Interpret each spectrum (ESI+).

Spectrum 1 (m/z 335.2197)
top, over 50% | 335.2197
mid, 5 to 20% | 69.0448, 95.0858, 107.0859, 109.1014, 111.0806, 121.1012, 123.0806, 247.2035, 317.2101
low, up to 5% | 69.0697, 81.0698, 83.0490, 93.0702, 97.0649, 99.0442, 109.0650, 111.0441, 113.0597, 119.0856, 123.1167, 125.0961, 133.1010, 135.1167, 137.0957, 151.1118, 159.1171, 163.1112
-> Ion C18H32NaO4+, likely [M+Na]+ of C18H32O4; structure open. Eluted at 7.0 min.
Annotated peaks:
335.2197: C18H32NaO4+ (precursor)
317.2101: C18H30NaO3+ loss of H2O
247.2035: C15H28NaO+ loss of C3H4O3
163.1112: C11H15O+
159.1171: C12H15+
151.1118: C10H15O+
137.0957: C9H13O+
135.1167: C10H15+
133.1010: C10H13+
125.0961: C8H13O+
123.1167: C9H15+
123.0806: C8H11O+
121.1012: C9H13+
119.0856: C9H11+
113.0597: C6H9O2+
111.0806: C7H11O+
111.0441: C6H7O2+
109.1014: C8H13+
109.0650: C7H9O+
107.0859: C8H11+
99.0442: C5H7O2+
97.0649: C6H9O+
95.0858: C7H11+
93.0702: C7H9+
83.0490: C5H7O+
81.0698: C6H9+
69.0697: C5H9+

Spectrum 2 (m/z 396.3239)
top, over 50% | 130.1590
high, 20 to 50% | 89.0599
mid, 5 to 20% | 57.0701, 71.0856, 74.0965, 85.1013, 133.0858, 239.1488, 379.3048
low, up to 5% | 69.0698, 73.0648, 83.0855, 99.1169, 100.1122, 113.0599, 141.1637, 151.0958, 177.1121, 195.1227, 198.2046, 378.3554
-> Small ions: 130.1590 C8H20N+, 89.0599 C4H9O2+, 85.1013 C6H13+, 74.0965 C4H12N+, 71.0856 C5H11+, 57.0701 C4H9+. Often a marker: 89.0599 (polyethylene glycol unit); isomers are possible. Eluted at 7.9 min.

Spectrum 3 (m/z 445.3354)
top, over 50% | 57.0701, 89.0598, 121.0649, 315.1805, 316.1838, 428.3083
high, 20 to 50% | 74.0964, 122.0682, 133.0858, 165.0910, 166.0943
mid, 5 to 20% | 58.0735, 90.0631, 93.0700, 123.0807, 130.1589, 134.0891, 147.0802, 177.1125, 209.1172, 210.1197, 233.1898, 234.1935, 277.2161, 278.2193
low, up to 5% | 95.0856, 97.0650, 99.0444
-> Composition C24H46NO6+; not identified further. Class: Benzene and substituted derivatives. What was isolated is the M+1 isotope of that ion. Eluted at 7.3 min.

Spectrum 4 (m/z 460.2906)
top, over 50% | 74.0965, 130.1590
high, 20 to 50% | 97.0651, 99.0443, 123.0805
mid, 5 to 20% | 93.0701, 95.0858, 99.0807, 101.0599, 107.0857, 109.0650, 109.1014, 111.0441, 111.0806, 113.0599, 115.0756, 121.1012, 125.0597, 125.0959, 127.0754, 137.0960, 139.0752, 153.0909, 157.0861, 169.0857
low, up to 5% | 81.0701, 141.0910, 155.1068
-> Ion formula probably C23H42NO8+. The call may need more than this one scan. Eluted at 6.0 min.
Annotated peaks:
169.0857: C9H13O3+
157.0861: C8H13O3+
155.1068: C9H15O2+
153.0909: C9H13O2+
141.0910: C8H13O2+
139.0752: C8H11O2+
137.0960: C9H13O+
127.0754: C7H11O2+
125.0959: C8H13O+
125.0597: C7H9O2+
123.0805: C8H11O+
121.1012: C9H13+
115.0756: C6H11O2+
113.0599: C6H9O2+
111.0806: C7H11O+
111.0441: C6H7O2+
109.1014: C8H13+
109.0650: C7H9O+
107.0857: C8H11+
101.0599: C5H9O2+
99.0807: C6H11O+
99.0443: C5H7O2+
97.0651: C6H9O+
95.0858: C7H11+
93.0701: C7H9+
81.0701: C6H9+

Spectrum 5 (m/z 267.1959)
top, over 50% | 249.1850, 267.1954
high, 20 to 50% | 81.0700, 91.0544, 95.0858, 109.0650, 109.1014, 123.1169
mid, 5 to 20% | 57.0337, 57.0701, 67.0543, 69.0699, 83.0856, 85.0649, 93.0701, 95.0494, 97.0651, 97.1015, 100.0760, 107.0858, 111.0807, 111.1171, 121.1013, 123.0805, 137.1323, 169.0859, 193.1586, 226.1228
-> Ion C16H27O3+, likely [M+H]+ of C16H26O3; structure open. Eluted at 6.3 min.
Annotated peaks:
267.1954: C16H27O3+ (precursor)
249.1850: C16H25O2+ loss of H2O
193.1586: C13H21O+ loss of C3H6O2
169.0859: C9H13O3+ loss of C7H14
137.1323: C10H17+
123.1169: C9H15+
123.0805: C8H11O+
121.1013: C9H13+
111.1171: C8H15+
111.0807: C7H11O+
109.1014: C8H13+
109.0650: C7H9O+
107.0858: C8H11+
97.1015: C7H13+
97.0651: C6H9O+
95.0858: C7H11+
95.0494: C6H7O+
93.0701: C7H9+
91.0544: C7H7+
85.0649: C5H9O+
83.0856: C6H11+
81.0700: C6H9+
69.0699: C5H9+
67.0543: C5H7+
57.0701: C4H9+
57.0337: C3H5O+

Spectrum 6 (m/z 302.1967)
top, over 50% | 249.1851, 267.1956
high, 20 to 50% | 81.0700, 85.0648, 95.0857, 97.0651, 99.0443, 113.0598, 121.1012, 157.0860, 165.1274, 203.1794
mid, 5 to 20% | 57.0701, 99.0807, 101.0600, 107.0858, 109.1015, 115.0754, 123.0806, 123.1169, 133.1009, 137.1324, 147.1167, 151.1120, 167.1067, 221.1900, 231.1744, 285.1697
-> Ion C15H28NO5+, likely [M+NH4]+ of C15H24O5; structure open. Eluted at 6.2 min.
Annotated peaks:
285.1697: C15H25O5+ loss of NH3
167.1067: C10H15O2+
165.1274: C11H17O+
157.0860: C8H13O3+
151.1120: C10H15O+
147.1167: C11H15+
137.1324: C10H17+
133.1009: C10H13+
123.1169: C9H15+
123.0806: C8H11O+
121.1012: C9H13+
115.0754: C6H11O2+
113.0598: C6H9O2+
109.1015: C8H13+
107.0858: C8H11+
101.0600: C5H9O2+
99.0807: C6H11O+
99.0443: C5H7O2+
97.0651: C6H9O+
95.0857: C7H11+
85.0648: C5H9O+
81.0700: C6H9+
57.0701: C4H9+

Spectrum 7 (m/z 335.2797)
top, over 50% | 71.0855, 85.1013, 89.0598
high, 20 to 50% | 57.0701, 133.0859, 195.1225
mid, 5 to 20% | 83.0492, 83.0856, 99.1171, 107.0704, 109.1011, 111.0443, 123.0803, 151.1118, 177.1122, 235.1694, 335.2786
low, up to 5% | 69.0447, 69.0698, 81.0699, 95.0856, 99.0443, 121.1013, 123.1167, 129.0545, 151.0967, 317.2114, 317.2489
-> [M+H]+ of C18H38O5; a weak lead is 2-[2-[2-(2-decoxyethoxy)ethoxy]ethoxy]ethanol, CCCCCCCCCCOCCOCCOCCOCCO or something close to it. Eluted at 7.8 min.
Annotated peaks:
335.2786: C18H39O5+ (precursor)
195.1225: C8H19O5+
151.1118: C10H15O+
151.0967: C6H15O4+
123.1167: C9H15+
123.0803: C8H11O+
121.1013: C9H13+
111.0443: C6H7O2+
109.1011: C8H13+
107.0704: C4H11O3+
99.1171: C7H15+
99.0443: C5H7O2+
95.0856: C7H11+
85.1013: C6H13+
83.0856: C6H11+
83.0492: C5H7O+
71.0855: C5H11+
57.0701: C4H9+
Chance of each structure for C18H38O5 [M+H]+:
2-[2-[2-(2-decoxyethoxy)ethoxy]ethoxy]ethanol, CCCCCCCCCCOCCOCCOCCOCCO 0.67
not listed 0.33

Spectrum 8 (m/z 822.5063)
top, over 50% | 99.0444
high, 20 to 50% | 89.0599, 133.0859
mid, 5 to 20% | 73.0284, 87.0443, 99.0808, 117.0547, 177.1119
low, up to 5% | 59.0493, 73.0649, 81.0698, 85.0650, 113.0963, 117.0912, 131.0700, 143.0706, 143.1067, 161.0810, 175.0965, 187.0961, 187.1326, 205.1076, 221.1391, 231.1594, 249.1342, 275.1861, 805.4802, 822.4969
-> Ion C37H76NO18+, likely [M+NH4]+ of C37H72O18; structure open. Eluted at 5.1 min.
Annotated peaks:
822.4969: C37H76NO18+ (precursor)
177.1119: C8H17O4+
133.0859: C6H13O3+
117.0547: C5H9O3+
99.0808: C6H11O+
99.0444: C5H7O2+
89.0599: C4H9O2+
87.0443: C4H7O2+
73.0284: C3H5O2+

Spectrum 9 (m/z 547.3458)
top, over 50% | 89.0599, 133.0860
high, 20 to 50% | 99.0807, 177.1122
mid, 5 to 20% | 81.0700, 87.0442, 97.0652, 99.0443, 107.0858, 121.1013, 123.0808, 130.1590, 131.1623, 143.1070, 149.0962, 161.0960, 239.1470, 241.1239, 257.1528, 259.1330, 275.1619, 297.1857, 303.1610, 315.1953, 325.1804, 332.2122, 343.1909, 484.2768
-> Small ions: 149.0962 C10H13O+, 143.1070 C8H15O2+, 133.0860 C6H13O3+, 130.1590 C8H20N+, 123.0808 C8H11O+, 121.1013 C9H13+, 107.0858 C8H11+, 99.0807 C6H11O+, 99.0443 C5H7O2+, 97.0652 C6H9O+, 89.0599 C4H9O2+, 87.0442 C4H7O2+, 81.0700 C6H9+. Often a marker: 133.0860 (polyethylene glycol unit), 89.0599 (polyethylene glycol unit); isomers are possible. Eluted at 5.3 min.

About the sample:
Organism listed for the study: Cyanobacteria
MS platform: Q Exactive
Preparation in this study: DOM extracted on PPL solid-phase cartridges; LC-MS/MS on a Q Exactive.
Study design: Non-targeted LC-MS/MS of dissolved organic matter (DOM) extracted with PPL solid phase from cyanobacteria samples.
Material: dissolved organic matter PPL extract
Extract: PPL solid phase extraction
Title: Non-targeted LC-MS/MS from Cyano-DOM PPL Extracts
